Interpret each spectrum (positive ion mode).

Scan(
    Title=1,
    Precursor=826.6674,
    peak_list={184.0730: (117, "C5H15NO4P+"), 683.5990: (17, "C45H79O4+"), 684.5953: 36, 685.6052: 250, 824.0119: 5, 826.6624: (999, "C48H93NO7P+ (precursor)")}
)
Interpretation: Best ion formula, uncertain: C48H93NO7P+. Confidence 0.57. Retention time: 462 s.

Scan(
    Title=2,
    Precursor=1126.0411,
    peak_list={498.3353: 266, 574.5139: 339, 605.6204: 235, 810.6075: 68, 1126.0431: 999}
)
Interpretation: Best ion formula, uncertain: C70H138N2NaO6+. This ion alone may not settle the call. Retention time: 430 s.

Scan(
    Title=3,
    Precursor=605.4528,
    peak_list={215.1415: 115, 223.0512: (312, "C13H12KO+"), 271.2058: (349, "C19H27O+"), 279.1141: (999, "C17H20KO+"), 297.1278: 147, 335.1776: 728, 343.0878: 84, 493.1926: 152, 549.2503: 161, 605.4569: (952, "C35H66KO5+ (precursor)")}
)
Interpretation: Best ion formula, uncertain: C35H66KO5+. Retention time: 447 s.

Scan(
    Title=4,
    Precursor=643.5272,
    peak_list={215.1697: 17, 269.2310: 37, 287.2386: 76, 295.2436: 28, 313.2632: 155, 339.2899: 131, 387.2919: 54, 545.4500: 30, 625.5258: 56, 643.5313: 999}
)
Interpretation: Best ion formula, uncertain: C41H71O5+. This ion alone may not settle the call. Retention time: 454 s.

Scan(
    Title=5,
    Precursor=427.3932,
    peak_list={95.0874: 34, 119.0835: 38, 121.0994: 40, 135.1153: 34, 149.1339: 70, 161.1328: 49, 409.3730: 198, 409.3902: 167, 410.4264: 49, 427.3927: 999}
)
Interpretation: Composition C30H51O+; not identified further. Retention time: 403 s.

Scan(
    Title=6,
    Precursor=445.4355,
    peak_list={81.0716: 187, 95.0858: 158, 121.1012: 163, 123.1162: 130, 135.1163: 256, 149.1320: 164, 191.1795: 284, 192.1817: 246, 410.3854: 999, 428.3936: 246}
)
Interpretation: By mass alone: 149.1320 C11H17+, 135.1163 C10H15+, 123.1162 C9H15+, 121.1012 C9H13+, 95.0858 C7H11+. No formula scored well. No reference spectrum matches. Retention time: 401 s.

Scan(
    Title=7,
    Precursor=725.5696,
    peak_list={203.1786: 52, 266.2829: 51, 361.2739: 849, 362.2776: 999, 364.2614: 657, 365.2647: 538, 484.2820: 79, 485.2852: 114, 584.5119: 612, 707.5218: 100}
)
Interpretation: Tentative formulas, best first: C41H77N2O8+ (82% of fragment height). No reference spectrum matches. Retention time: 401 s.

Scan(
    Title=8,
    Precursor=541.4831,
    peak_list={257.2506: 49, 285.2426: (251, "C17H33O3+"), 301.1497: 26, 313.2782: 272, 506.4654: 43, 507.3170: 77, 523.4725: (999, "C33H63O4+ (loss of H2O)"), 523.5222: 61, 524.4028: 65, 524.5213: 47}
)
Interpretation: Best ion formula, uncertain: C33H65O5+. Retention time: 442 s.

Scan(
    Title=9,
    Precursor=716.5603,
    peak_list={293.2840: (23, "C20H37O+"), 325.2729: (70, "C20H37O3+"), 339.2867: 345, 353.3051: (52, "C22H41O3+"), 378.2771: 122, 392.2919: (43, "C20H43NO4P+"), 462.2944: 23, 575.5367: (133, "C38H71O3+"), 612.4543: 23, 716.5584: (999, "C40H79NO7P+ (precursor)")}
)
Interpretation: Composition C40H79NO7P+; not identified further. Class: Glycerophospholipids. Confidence 1.00. Retention time: 444 s.

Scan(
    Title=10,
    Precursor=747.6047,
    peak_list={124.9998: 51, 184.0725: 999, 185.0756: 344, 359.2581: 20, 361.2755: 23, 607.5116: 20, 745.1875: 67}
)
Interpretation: Tentative formulas, best first: C41H84N2O7P+ (85% of fragment height). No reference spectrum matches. Retention time: 379 s.

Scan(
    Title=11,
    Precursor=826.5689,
    peak_list={184.0725: 999, 627.5191: 82, 641.5750: 199, 753.5748: 47, 766.4930: 151, 767.4700: 67, 767.5023: (146, "C44H73NaO7P+ (loss of C3H9N)"), 767.5311: (66, "C45H77NaO6P+ (loss of C2H5NO)"), 767.5723: (94, "C46H81NaO5P+ (loss of CHNO2)"), 811.6703: 99}
)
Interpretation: Best ion formula, uncertain: C47H82NNaO7P+. This ion alone may not settle the call. Confidence 0.72. Retention time: 430 s.

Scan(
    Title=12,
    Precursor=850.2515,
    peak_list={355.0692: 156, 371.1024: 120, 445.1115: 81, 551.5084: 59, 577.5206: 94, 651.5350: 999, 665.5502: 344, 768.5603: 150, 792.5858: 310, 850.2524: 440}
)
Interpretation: Reads as siloxane background ion. A better scan would help confirm this. Confidence 0.93. Retention time: 375 s.

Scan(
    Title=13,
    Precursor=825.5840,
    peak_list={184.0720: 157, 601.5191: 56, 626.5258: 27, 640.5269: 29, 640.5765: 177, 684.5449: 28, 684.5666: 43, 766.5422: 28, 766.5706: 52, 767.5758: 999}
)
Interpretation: Best ion formula, uncertain: C46H83NO9P+. The selected precursor is its M+1 isotope peak. Retention time: 385 s.

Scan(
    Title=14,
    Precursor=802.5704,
    peak_list={184.0733: 113, 185.0757: 16, 604.6103: 16, 622.6111: (115, "C40H80NO3+"), 622.6447: 27, 640.6224: 337, 661.5572: 30, 679.5529: 24, 759.5306: (126, "C43H77NaO7P+ (loss of C2H5N)"), 802.5735: (999, "C45H82NNaO7P+ (precursor)")}
)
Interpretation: Composition C45H82NNaO7P+; not identified further. Class: Glycerophospholipids. This ion alone may not settle the call. Confidence 0.98. Retention time: 456 s.

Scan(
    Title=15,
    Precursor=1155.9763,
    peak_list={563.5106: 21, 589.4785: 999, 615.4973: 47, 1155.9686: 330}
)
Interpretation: Best ion formula, uncertain: C70H132NaO10+. This ion alone may not settle the call. Some main peaks are unassigned, so the spectrum may be mixed. Retention time: 451 s.

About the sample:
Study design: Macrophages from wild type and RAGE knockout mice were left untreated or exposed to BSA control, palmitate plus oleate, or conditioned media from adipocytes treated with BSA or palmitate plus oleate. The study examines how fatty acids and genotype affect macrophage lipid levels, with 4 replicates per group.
Run type: pooled QC
Method: QTOF positive mode
Project: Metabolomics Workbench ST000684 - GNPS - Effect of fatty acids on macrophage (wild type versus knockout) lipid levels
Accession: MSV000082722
